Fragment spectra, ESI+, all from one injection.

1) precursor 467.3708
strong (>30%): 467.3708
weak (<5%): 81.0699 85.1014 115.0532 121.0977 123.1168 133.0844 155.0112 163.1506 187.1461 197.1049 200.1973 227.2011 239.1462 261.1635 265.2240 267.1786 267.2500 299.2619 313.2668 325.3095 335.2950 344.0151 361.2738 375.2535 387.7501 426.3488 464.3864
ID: Tentative composition C26H52NaO5+. Another ion of the same compound would help confirm this. RT = 523 s

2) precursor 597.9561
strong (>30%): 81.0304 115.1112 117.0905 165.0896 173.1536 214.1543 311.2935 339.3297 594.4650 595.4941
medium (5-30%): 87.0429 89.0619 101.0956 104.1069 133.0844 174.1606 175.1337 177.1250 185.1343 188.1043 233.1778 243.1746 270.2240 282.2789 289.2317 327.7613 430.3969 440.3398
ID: Small ions: 173.1536 C10H21O2+, 104.1069 C5H14NO+, 87.0429 C4H7O2+. No confident formula. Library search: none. RT = 524 s

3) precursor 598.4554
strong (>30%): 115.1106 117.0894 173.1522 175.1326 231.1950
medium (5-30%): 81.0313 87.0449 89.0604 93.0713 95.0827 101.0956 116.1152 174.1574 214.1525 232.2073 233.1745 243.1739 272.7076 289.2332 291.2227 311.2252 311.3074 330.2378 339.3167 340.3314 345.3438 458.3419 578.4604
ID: Tentative composition C30H64NO10+. This scan alone may not settle the call. RT = 524 s.
Assigned peaks: 243.1739 C17H23O+; 233.1745 C12H25O4+; 231.1950 C13H27O3+; 175.1326 C9H19O3+; 173.1522 C10H21O2+; 117.0894 C6H13O2+; 115.1106 C7H15O+; 101.0956 C6H13O+

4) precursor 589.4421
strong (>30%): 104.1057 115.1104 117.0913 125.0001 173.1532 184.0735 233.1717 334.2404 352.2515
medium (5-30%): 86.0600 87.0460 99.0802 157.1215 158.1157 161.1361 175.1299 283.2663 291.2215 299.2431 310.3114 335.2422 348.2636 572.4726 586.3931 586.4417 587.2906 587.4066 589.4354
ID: Small ions: 173.1532 C10H21O2+, 117.0913 C6H13O2+, 104.1057 C5H14NO+, 86.0600 C4H8NO+. No confident formula. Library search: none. RT = 525 s

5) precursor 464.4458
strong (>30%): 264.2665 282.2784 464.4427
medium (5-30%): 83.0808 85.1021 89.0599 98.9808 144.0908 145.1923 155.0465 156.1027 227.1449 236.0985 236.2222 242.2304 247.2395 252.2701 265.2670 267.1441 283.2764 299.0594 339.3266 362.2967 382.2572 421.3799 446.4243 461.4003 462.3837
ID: Tentative composition C30H58NO2+. RT = 529 s

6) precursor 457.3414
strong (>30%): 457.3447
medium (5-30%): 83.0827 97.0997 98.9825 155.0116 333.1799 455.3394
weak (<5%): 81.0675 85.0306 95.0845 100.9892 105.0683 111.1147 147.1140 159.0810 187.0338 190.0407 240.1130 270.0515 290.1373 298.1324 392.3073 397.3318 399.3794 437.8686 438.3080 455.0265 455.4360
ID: Small ions: 97.0997 C7H13+, 95.0845 C7H11+. No confident formula. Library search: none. RT = 529 s

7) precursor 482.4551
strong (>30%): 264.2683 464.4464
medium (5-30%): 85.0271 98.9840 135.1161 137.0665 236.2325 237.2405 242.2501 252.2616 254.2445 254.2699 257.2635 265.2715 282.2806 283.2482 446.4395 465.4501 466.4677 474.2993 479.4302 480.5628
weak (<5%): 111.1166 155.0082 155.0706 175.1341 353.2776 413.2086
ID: A weak lead: Cer 30:1;O2, C30H59NO3, [M+H]+. RT = 530 s.
Assigned peaks: 464.4464 C30H58NO2+ (H2O lost); 264.2683 C18H34N+; 254.2445 C16H32NO+; 135.1161 C10H15+; 111.1166 C8H15+; 85.0271 C4H5O2+

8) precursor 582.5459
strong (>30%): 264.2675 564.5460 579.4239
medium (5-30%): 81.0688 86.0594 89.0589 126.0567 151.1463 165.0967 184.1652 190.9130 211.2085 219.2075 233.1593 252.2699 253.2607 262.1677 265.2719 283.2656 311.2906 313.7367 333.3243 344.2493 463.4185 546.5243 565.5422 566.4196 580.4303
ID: Probably Cer 36:1;O3, C36H71NO4, as [M+H]+. RT = 530 s

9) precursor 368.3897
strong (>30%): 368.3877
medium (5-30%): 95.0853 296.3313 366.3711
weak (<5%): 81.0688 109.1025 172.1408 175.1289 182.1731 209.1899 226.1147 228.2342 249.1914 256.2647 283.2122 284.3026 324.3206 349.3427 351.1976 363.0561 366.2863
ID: Tentative composition C24H50NO+. RT = 532 s

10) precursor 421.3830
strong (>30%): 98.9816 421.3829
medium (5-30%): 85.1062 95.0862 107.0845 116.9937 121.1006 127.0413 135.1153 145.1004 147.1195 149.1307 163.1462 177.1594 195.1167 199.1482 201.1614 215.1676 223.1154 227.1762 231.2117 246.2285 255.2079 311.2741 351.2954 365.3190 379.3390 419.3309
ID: Tentative composition C31H49+. This scan alone may not settle the call. RT = 533 s

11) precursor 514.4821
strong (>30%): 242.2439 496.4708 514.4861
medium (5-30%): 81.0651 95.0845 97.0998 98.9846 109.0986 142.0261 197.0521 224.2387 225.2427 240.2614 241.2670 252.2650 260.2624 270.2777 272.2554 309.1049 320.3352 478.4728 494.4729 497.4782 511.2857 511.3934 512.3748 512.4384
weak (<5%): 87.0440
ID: Neutral losses: H2O to 496.4708. Small ions: 97.0998 C7H13+, 95.0845 C7H11+. No confident formula. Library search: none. RT = 533 s

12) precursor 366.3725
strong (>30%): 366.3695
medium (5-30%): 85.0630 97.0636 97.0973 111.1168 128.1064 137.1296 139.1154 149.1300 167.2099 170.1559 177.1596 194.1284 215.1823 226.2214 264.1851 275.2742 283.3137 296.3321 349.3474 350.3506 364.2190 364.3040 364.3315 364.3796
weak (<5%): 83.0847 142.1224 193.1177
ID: Tentative composition C24H48NO+. RT = 533 s

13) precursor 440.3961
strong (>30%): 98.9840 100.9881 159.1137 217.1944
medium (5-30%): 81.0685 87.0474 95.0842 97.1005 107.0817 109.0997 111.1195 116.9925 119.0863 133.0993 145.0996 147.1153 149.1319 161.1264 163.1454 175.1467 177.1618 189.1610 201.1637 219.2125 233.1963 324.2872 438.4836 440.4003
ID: Small ions: 149.1319 C11H17+, 147.1153 C11H15+, 145.0996 C11H13+, 97.1005 C7H13+. No confident formula. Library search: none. RT = 534 s

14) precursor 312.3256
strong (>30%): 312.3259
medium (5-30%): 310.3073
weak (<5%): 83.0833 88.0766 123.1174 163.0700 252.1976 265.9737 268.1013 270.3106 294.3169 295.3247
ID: Tentative composition C20H42NO+. This scan alone may not settle the call. RT = 535 s

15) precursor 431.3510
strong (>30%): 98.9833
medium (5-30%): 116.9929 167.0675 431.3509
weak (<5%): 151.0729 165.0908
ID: Tentative composition C28H47O3+. This scan alone may not settle the call. Much of the strong signal is not assigned to this ion. RT = 536 s

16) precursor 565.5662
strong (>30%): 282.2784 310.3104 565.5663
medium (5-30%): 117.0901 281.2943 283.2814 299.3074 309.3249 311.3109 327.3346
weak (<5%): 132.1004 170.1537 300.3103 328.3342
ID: Likely N-[2-(hexadecanoylamino)ethyl]octadecanamide, CCCCCCCCCCCCCCCCCC(=O)NCCNC(=O)CCCCCCCCCCCCCCC or a close isomer (C36H72N2O2, [M+H]+). RT = 537 s.
Assigned peaks: 565.5663 precursor; 327.3346 C20H43N2O+; 310.3104 C20H40NO+; 309.3249 C20H41N2+; 282.2784 C18H36NO+; 281.2943 C18H37N2+; 132.1004 C6H14NO2+; 117.0901 C6H13O2+
Candidates for C36H72N2O2 [M+H]+, with the chance of each: N-[2-(hexadecanoylamino)ethyl]octadecanamide, CCCCCCCCCCCCCCCCCC(=O)NCCNC(=O)CCCCCCCCCCCCCCC (0.72); something else (0.28)

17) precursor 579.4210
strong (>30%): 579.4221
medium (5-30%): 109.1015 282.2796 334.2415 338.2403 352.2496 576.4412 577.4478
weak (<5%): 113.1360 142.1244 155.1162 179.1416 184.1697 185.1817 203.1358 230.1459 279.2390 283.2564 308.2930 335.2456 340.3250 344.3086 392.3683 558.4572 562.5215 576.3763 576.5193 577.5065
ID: Small ions: 109.1015 C8H13+. No confident formula. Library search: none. RT = 537 s

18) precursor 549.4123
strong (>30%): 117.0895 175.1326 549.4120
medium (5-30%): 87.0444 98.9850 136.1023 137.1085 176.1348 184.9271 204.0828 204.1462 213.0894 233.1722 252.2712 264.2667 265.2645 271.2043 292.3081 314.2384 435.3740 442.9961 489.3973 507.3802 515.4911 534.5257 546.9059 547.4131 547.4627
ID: Tentative composition C33H57O6+. This scan alone may not settle the call. RT = 538 s

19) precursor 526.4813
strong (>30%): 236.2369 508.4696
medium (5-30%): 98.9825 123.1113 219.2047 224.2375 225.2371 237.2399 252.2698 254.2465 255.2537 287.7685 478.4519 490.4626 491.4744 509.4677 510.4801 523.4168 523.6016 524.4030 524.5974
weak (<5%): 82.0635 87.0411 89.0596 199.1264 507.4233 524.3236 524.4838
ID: Ion formula C32H64NO4+; adduct and structure open. This scan alone may not settle the call. RT = 539 s.
Assigned peaks: 508.4696 C32H62NO3+ (H2O lost); 254.2465 C16H32NO+; 236.2369 C16H30N+; 224.2375 C15H30N+

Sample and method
Sample origin: Homo sapiens
Acquired on: maXis
Study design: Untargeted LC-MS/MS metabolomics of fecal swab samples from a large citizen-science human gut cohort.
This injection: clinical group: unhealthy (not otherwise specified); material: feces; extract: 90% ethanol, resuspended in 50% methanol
Project: AmericanGut3K dataset
